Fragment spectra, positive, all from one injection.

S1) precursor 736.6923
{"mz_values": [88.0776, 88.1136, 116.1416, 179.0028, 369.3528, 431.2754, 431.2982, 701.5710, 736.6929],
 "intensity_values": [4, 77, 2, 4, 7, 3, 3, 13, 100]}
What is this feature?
Tentative composition C50H90NO2+. A better scan would help confirm this. RT = 641 s

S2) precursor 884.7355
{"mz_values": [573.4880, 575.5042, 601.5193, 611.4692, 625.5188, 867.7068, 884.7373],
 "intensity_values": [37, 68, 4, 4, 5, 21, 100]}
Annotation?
Tentative composition C55H98NO7+. RT = 570 s.
Assigned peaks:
- 884.7373 precursor
- 867.7068 C55H95O7+ (NH3 lost)
- 625.5188 C41H69O4+
- 611.4692 C39H63O5+
- 601.5193 C39H69O4+
- 575.5042 C37H67O4+
- 573.4880 C37H65O4+

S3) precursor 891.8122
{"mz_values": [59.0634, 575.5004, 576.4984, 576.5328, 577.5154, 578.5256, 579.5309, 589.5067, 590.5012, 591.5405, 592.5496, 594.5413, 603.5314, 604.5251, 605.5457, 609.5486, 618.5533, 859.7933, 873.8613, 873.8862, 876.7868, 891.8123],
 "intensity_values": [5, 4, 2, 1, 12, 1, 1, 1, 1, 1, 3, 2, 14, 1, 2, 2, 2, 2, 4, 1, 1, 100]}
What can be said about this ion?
Tentative composition C55H107N2O6+. A better scan would help confirm this. Confidence 0.75. RT = 633 s.
Assigned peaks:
- 891.8123 precursor
- 609.5486 C38H73O5+
- 605.5457 C34H73N2O6+
- 603.5314 C34H71N2O6+
- 577.5154 C32H69N2O6+
- 576.5328 C37H70NO3+
- 576.4984 C36H66NO4+
- 575.5004 C32H67N2O6+

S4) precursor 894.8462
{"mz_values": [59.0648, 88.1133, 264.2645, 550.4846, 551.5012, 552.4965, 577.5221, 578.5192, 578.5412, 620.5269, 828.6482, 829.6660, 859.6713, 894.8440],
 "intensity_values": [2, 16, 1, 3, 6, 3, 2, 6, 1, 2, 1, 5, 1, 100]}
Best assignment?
Tentative composition C56H112NO6+. A better scan would help confirm this. RT = 633 s

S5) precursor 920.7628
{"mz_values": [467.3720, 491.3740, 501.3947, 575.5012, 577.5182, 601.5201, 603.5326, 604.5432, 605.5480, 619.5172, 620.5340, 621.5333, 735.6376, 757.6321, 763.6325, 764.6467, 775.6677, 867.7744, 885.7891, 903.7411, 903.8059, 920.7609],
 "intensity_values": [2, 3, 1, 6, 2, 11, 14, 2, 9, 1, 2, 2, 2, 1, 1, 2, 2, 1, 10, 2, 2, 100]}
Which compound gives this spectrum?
Tentative composition C59H100NO6+. RT = 580 s

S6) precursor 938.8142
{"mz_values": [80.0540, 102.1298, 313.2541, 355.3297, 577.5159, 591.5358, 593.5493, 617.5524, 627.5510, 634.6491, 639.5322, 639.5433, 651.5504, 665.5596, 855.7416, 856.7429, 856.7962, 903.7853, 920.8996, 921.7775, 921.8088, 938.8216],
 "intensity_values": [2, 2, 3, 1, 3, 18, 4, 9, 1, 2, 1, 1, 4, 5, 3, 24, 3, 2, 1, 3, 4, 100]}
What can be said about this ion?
Tentative composition C60H108NO6+. Confidence 0.59. RT = 631 s.
Assigned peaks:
- 938.8216 precursor
- 903.7853 C60H103O5+ (H2O + NH3 lost)
- 856.7962 C59H102NO2+ (CH6O4 lost)
- 856.7429 C54H98NO6+ (C6H10 lost)
- 855.7416 C55H99O6+ (C5H9N lost)
- 665.5596 C40H75NO6+•
- 639.5322 C42H71O4+
- 634.6491 C42H84NO2+
- 617.5524 C40H73O4+
- 593.5493 C38H73O4+
- 591.5358 C38H71O4+
- 313.2541 C22H33O+

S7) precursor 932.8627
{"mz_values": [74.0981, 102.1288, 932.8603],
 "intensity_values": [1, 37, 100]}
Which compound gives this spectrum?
Tentative composition C59H114NO6+. A better scan would help confirm this. Confidence 0.79. RT = 621 s

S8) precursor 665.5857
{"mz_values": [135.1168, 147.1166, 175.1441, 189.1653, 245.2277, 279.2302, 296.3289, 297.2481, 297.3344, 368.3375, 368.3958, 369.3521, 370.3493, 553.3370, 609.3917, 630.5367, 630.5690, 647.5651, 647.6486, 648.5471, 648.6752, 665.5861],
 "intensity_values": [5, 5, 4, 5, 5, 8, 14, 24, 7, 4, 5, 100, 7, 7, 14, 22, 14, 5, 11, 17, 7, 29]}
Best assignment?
Probably CE 18:2;O, C45H76O3, as [M+H]+. RT = 576 s

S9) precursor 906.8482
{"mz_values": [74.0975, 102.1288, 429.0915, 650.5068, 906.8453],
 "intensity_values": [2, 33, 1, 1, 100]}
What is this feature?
Tentative composition C57H112NO6+. Likely class: Glycerolipids. Confidence 0.84. RT = 618 s

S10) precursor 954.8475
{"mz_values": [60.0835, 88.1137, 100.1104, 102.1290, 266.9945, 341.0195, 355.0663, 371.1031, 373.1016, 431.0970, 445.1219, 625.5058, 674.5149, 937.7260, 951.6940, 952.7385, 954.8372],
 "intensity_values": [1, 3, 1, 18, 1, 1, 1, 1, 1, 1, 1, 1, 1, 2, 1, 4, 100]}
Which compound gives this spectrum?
Tentative composition C61H112NO6+. A better scan would help confirm this. RT = 603 s

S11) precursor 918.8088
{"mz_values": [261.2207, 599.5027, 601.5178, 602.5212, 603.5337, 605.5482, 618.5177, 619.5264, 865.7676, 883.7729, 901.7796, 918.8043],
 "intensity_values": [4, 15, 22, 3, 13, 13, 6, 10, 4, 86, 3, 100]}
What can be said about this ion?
Mass differences fit H2O + NH3 to 883.7729. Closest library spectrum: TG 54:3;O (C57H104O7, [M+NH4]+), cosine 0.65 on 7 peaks; too weak to name it. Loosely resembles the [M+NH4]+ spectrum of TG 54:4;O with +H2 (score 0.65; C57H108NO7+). RT = 570 s

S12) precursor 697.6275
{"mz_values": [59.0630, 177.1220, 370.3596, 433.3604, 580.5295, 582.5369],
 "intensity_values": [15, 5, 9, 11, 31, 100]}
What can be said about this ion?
Tentative composition C45H81N2O3+. Another ion of the same compound would help confirm this. Confidence 0.56. RT = 569 s.
Assigned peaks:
- 582.5369 C40H70O2+•

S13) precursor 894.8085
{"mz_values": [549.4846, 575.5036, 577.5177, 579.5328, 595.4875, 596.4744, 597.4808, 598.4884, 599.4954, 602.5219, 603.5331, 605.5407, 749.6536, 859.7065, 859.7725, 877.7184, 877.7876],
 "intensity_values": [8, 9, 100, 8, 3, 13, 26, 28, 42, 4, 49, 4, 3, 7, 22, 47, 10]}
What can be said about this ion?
Ion formula C55H108NO7+; adduct and structure open. A better scan would help confirm this. RT = 575 s

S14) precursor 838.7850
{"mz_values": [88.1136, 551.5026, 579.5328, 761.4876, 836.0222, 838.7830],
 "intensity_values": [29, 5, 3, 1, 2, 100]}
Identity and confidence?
Ion formula C52H104NO6+; adduct and structure open. A better scan would help confirm this. RT = 602 s

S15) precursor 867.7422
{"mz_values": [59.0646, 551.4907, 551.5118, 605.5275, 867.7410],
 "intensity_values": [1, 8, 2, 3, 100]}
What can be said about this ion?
Tentative composition C56H99O6+. A better scan would help confirm this. RT = 630 s

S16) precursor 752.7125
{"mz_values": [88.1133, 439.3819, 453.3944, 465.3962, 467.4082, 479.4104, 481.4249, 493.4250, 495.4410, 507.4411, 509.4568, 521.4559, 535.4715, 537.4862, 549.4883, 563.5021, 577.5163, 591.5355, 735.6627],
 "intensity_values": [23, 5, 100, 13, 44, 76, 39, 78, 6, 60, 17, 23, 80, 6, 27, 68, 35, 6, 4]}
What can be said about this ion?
Tentative composition C47H94NO5+. RT = 576 s

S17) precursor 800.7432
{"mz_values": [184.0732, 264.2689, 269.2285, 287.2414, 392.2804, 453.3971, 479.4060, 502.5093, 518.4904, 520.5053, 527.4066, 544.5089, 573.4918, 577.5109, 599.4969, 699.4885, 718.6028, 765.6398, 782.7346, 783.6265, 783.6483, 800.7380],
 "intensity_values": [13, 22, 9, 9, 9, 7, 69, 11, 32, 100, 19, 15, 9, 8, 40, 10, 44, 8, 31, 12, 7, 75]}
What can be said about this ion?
Tentative composition C52H98NO4+. A better scan would help confirm this. RT = 568 s

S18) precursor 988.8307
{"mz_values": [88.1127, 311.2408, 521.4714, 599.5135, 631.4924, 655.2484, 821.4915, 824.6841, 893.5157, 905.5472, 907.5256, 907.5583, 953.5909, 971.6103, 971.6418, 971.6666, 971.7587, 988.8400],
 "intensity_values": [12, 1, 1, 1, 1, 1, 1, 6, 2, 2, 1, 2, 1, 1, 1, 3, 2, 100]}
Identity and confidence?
Tentative composition C64H110NO6+. RT = 591 s

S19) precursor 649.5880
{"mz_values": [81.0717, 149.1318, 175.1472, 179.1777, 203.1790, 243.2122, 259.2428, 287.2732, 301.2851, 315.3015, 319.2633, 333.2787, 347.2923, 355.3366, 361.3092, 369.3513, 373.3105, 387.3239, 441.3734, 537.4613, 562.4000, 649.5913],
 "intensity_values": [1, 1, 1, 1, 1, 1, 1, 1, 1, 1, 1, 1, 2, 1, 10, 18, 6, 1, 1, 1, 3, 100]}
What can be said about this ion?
A weak lead: CE 18:2, C45H76O2, [M+H]+. Confidence 0.56. RT = 640 s.
Assigned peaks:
- 649.5913 precursor
- 441.3734 C30H49O2+
- 373.3105 C25H41O2+
- 369.3513 C27H45+
- 361.3092 C24H41O2+
- 355.3366 C26H43+
- 333.2787 C22H37O2+
- 243.2122 C18H27+

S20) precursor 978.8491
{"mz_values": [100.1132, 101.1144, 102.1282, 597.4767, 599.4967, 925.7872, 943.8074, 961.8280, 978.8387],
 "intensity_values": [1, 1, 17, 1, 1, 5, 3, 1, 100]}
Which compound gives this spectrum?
Ion formula C63H112NO6+; adduct and structure open. Likely class: Glycerolipids. A better scan would help confirm this. Confidence 0.96. RT = 593 s.
Assigned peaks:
- 978.8387 precursor
- 943.8074 C63H107O5+ (H2O + NH3 lost)

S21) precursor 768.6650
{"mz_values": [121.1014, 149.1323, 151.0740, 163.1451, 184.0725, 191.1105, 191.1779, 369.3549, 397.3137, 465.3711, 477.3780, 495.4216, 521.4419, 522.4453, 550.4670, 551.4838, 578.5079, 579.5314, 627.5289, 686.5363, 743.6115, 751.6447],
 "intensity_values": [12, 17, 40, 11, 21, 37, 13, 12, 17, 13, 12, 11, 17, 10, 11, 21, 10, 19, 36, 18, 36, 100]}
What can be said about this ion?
Tentative composition C53H86NO2+. A better scan would help confirm this. RT = 569 s

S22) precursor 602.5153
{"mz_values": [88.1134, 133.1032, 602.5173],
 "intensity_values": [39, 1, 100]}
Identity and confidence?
Tentative composition C38H68NO4+. RT = 579 s

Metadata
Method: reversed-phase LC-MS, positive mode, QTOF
Run type: pooled QC
Dataset: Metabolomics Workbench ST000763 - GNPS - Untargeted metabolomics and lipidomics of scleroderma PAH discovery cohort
